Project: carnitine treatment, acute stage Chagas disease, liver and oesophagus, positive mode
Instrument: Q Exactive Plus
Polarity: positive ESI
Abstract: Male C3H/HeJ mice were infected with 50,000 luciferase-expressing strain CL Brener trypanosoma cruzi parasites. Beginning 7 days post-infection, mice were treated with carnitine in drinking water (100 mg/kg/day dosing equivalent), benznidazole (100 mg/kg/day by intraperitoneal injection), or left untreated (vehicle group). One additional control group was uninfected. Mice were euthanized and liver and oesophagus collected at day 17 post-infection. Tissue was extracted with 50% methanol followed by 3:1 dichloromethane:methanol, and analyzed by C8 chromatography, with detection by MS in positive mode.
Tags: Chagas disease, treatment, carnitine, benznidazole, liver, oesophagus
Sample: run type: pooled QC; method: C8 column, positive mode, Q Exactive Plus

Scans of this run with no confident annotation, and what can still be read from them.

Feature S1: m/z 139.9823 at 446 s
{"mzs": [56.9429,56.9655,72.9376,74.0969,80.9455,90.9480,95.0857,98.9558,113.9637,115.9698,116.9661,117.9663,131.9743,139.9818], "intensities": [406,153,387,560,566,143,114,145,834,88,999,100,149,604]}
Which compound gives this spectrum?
Reads as inorganic or metal-containing ion. Estimated probability 0.80.

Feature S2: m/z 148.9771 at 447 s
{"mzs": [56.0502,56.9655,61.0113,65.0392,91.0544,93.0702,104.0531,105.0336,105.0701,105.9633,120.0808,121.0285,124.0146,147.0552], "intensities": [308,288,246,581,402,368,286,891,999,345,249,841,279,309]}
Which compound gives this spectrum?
Reads as inorganic or metal-containing ion. This scan alone may not settle the call. Estimated probability 0.78.

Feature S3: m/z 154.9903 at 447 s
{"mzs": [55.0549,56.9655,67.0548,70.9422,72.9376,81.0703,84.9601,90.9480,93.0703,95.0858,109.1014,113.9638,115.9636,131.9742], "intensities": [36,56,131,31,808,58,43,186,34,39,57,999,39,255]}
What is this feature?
Likely iron adduct ion: FeC4H7N2O+. Estimated probability 0.94.
